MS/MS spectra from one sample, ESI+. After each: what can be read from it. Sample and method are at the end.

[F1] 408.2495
{86.097 100 [C5H12N+]; 120.081 2; 136.076 3; 165.054 2; 182.081 5 [C9H12NO3+]; 199.181 68 [C11H23N2O+]; 227.176 21 [C12H23N2O2+ (loss of C9H11NO3)]; 295.165 3}
ID: Tentatively Ile-Ile-Tyr, CCC(C)C(N)C(=O)NC(C(=O)NC(Cc1ccc(O)cc1)C(=O)O)C(C)CC or a related isomer (C21H33N3O5, [M+H]+). Likely class: Polypeptides. (p = 0.53). Retention 2.3 min.
Structure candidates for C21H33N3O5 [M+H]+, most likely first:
- Ile-Ile-Tyr, CCC(C)C(N)C(=O)NC(C(=O)NC(Cc1ccc(O)cc1)C(=O)O)C(C)CC: 0.14
- Ile-Leu-Tyr, CCC(C)C(N)C(=O)NC(CC(C)C)C(=O)NC(Cc1ccc(O)cc1)C(=O)O: 0.08
- Leu-Leu-Tyr, CC(C)CC(N)C(=O)NC(CC(C)C)C(=O)NC(Cc1ccc(O)cc1)C(=O)O: 0.06
- Leu-Ile-Tyr, CCC(C)C(NC(=O)C(N)CC(C)C)C(=O)NC(Cc1ccc(O)cc1)C(=O)O: 0.06
- none of these: 0.66

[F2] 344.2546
{86.097 100 [C5H12N+]; 132.102 2; 142.123 1; 185.165 45 [C10H21N2O+ (loss of C7H13NO3)]; 199.181 37 [C11H23N2O+ (loss of C6H11NO3)]; 213.160 19 [C11H21N2O2+ (loss of C6H13NO2)]; 227.176 12 [C12H23N2O2+ (loss of C5H11NO2)]; 231.171 5 [C11H23N2O3+ (loss of C6H11NO)]; 245.186 2}
ID: Tentatively Val-Leu-Ile, CCC(C)C(NC(=O)C(CC(C)C)NC(=O)C(N)C(C)C)C(=O)O or a related isomer (C17H33N3O4, [M+H]+). Likely class: Polypeptides. (p = 0.51). Retention 2.3 min.

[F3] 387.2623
{86.097 100 [C5H12N+]; 115.087 10 [C5H11N2O+]; 132.102 8 [C6H14NO2+]; 143.082 11 [C6H11N2O2+]; 143.118 5 [C7H15N2O+]; 157.134 24 [C8H17N2O+]; 171.113 4; 185.129 13 [C9H17N2O2+]; 203.139 11 [C9H19N2O3+ (loss of C9H16N2O2)]; 211.144 7 [C11H19N2O2+ (loss of C7H16N2O3)]; 217.155 3; 245.186 22 [C12H25N2O3+ (loss of C6H10N2O2)]; 256.165 13 [C12H22N3O3+ (loss of C6H13NO2)]; 270.181 2}
ID: Ion C18H35N4O5+, likely [M+H]+ of C18H34N4O5; structure open. (p = 0.89). Retention 2.4 min.

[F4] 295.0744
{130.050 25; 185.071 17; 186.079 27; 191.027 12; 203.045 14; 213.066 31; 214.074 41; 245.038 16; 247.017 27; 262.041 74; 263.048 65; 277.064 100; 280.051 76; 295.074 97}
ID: Mass differences fit H2O to 277.064, CH4O to 263.048. Formula candidates: C13H15N2O4S+ (score 0.82, explains 100%). If right, neutral C13H14N2O4S, [M+H]+. If C13H15N2O4S+: peaks explained: 277.064 C13H13N2O3S+, 263.048 C12H11N2O3S+, 247.017 C11H7N2O3S+, 245.038 C12H9N2O2S+, 213.066 C12H9N2O2+, 203.045 C10H7N2O3+, 191.027 C9H7N2OS+, 185.071 C11H9N2O+, 130.050 C5H8NO3+. Retention 2.4 min.

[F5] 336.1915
{86.097 29 [C5H12N+]; 120.081 90 [C8H10N+]; 132.102 15 [C6H14NO2+]; 166.086 2; 171.113 1; 177.102 100 [C10H13N2O+ (loss of C7H13NO3)]; 205.097 18 [C11H13N2O2+ (loss of C6H13NO2)]; 223.108 1; 279.170 2; 336.190 2 [C17H26N3O4+ (precursor)]}
ID: Ion C17H26N3O4+, likely [M+H]+ of C17H25N3O4; structure open. (p = 1.00). Retention 2.4 min.
Structure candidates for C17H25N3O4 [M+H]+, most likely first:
- Gly-Phe-Leu, CC(C)CC(NC(=O)C(Cc1ccccc1)NC(=O)CN)C(=O)O: 0.20
- Gly-Phe-Ile, CCC(C)C(NC(=O)C(Cc1ccccc1)NC(=O)CN)C(=O)O: 0.06
- Phe-Gly-Leu, CC(C)CC(NC(=O)CNC(=O)C(N)Cc1ccccc1)C(=O)O: 0.03
- none of these: 0.71

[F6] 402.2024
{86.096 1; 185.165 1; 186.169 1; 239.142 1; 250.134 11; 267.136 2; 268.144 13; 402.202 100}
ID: Formula candidates: C21H28N3O5+ (score 0.82, explains 94%). If right, neutral C21H27N3O5, [M+H]+. If C21H28N3O5+: main product ions: 268.144 C16H18N3O+, 250.134 C16H16N3+, 185.165 C10H21N2O+, 86.096 C5H12N+. Retention 2.4 min.

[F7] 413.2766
{84.081 1; 86.097 47 [C5H12N+]; 116.071 18 [C5H10NO2+]; 140.143 3; 157.134 28 [C8H17N2O+]; 183.149 4; 185.129 29 [C9H17N2O2+]; 197.165 8 [C11H21N2O+]; 225.160 8 [C12H21N2O2+ (loss of C8H16N2O3)]; 229.155 100 [C11H21N2O3+ (loss of C9H16N2O2)]; 253.190 3; 267.043 1; 267.073 12; 298.212 6 [C15H28N3O3+ (loss of C5H9NO2)]}
ID: Tentatively CCC(C)C(N)C(=O)NC(CC(C)C)C(=O)NC(C)C(=O)N1CCCC1C(=O)O or a related isomer (C20H36N4O5, [M+H]+). (p = 0.51). Retention 2.5 min.

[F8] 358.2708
{86.097 100 [C5H12N+]; 132.102 1; 136.062 3; 188.069 1; 199.181 59 [C11H23N2O+ (loss of C7H13NO3)]; 211.106 2; 227.176 22 [C12H23N2O2+ (loss of C6H13NO2)]; 245.186 7 [C12H25N2O3+ (loss of C6H11NO)]; 340.223 6}
ID: Ion C18H36N3O4+, likely [M+H]+ of C18H35N3O4; structure open. (p = 0.98). Retention 2.6 min.
Structure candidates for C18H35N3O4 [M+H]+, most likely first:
- Leu-leu-leu, CC(C)CC(N)C(=O)NC(CC(C)C)C(=O)NC(CC(C)C)C(=O)O: 0.15
- Ile-Ile-Ile, CCC(C)C(N)C(=O)NC(C(=O)NC(C(=O)O)C(C)CC)C(C)CC: 0.04
- none of these: 0.81

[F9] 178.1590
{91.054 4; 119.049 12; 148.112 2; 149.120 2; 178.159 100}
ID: Ion formula probably C12H20N+. May be an in-source fragment. Retention 2.6 min.

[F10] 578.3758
{86.096 5; 87.044 12 [C4H7O2+]; 89.060 84 [C4H9O2+]; 103.075 100 [C5H11O2+ (*CCOCCOC)]; 117.091 5 [C6H13O2+]; 131.070 2; 133.086 63 [C6H13O3+]; 147.102 38 [C7H15O3+ (*CCOCCOCCOC)]; 177.112 18 [C8H17O4+]; 221.139 2; 283.176 2; 447.348 2; 561.350 11 [C25H53O13+ (loss of NH3)]; 578.370 6 [C25H56NO13+ (precursor)]}
ID: [M+NH4]+ of C25H52O13, probably COCCOCCOCCOCCOCCOCCOCCOCCOCCOCCOCCOCCO. Likely class: Organooxygen compounds. (p = 0.70). Retention 2.7 min.
Structure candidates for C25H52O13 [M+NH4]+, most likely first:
- COCCOCCOCCOCCOCCOCCOCCOCCOCCOCCOCCOCCO: 0.70
- none of these: 0.30

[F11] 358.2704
{86.097 100 [C5H12N+]; 132.102 2; 199.181 66 [C11H23N2O+ (loss of C7H13NO3)]; 227.176 23 [C12H23N2O2+ (loss of C6H13NO2)]; 238.071 3; 245.186 5 [C12H25N2O3+ (loss of C6H11NO)]; 294.085 3; 340.223 1}
ID: Ion C18H36N3O4+, likely [M+H]+ of C18H35N3O4; structure open. (p = 0.99). Retention 2.7 min.
Structure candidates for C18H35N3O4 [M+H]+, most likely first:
- Leu-leu-leu, CC(C)CC(N)C(=O)NC(CC(C)C)C(=O)NC(CC(C)C)C(=O)O: 0.15
- Ile-Ile-Ile, CCC(C)C(N)C(=O)NC(C(=O)NC(C(=O)O)C(C)CC)C(C)CC: 0.04
- none of these: 0.81

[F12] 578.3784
{86.097 15; 87.044 17 [C4H7O2+]; 89.060 85 [C4H9O2+]; 103.076 100 [C5H11O2+]; 120.081 8; 131.070 4 [C6H11O3+]; 133.086 66 [C6H13O3+]; 147.101 42 [C7H15O3+]; 174.037 3; 177.113 21 [C8H17O4+]; 321.858 4; 338.392 4; 447.341 4; 561.348 16 [C25H53O13+ (loss of NH3)]}
ID: Tentatively COCCOCCOCCOCCOCCOCCOCCOCCOCCOCCOCCOCCO (C25H52O13, [M+NH4]+). (p = 0.69). Retention 2.7 min.
Structure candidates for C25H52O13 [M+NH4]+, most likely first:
- COCCOCCOCCOCCOCCOCCOCCOCCOCCOCCOCCOCCO: 0.69
- none of these: 0.31

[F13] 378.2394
{86.097 55 [C5H12N+]; 120.081 100 [C8H10N+]; 132.102 3; 166.087 7 [C9H12NO2+]; 185.165 59 [C10H21N2O+ (loss of C10H11NO3)]; 213.160 25 [C11H21N2O2+ (loss of C9H11NO2)]; 219.150 63 [C13H19N2O+ (loss of C7H13NO3)]; 231.171 4; 247.144 20 [C14H19N2O2+ (loss of C6H13NO2)]; 265.154 4; 279.169 2; 378.238 4 [C20H32N3O4+ (precursor)]}
ID: Tentatively Val-Leu-Phe, CC(C)CC(NC(=O)C(N)C(C)C)C(=O)NC(Cc1ccccc1)C(=O)O or a related isomer (C20H31N3O4, [M+H]+). Likely class: Polypeptides. (p = 0.51). Retention 2.7 min.

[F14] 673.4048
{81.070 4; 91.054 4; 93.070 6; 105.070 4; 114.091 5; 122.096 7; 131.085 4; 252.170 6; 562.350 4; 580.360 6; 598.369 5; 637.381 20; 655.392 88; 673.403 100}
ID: Small ions: 122.096 C8H12N+, 114.091 C6H12NO+, 93.070 C7H9+. Retention 2.7 min.

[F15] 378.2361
{86.097 5 [C5H12N+]; 89.060 2; 120.081 100 [C8H10N+]; 132.102 2; 133.086 1; 219.149 75 [C13H19N2O+ (loss of C7H13NO3)]; 231.171 5 [C11H23N2O3+ (loss of C9H9NO)]; 247.144 24 [C14H19N2O2+ (loss of C6H13NO2)]}
ID: Tentatively Phe-Leu-Val, CC(C)CC(NC(=O)C(N)Cc1ccccc1)C(=O)NC(C(=O)O)C(C)C or a related isomer (C20H31N3O4, [M+H]+). (p = 0.52). Retention 2.7 min.

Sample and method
Organism or sample type: Amycolatopsis
MS platform: Q-Exactive
Study design: Non-targeted MS/MS profiling of extracts from Amycolatopsis cell cultures, with blank runs included.
Preparation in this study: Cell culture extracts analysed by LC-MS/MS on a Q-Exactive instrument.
Method: Q-Exactive LC-MS/MS
Material: cell culture extract
Data set: Amycolatopsis Extracts
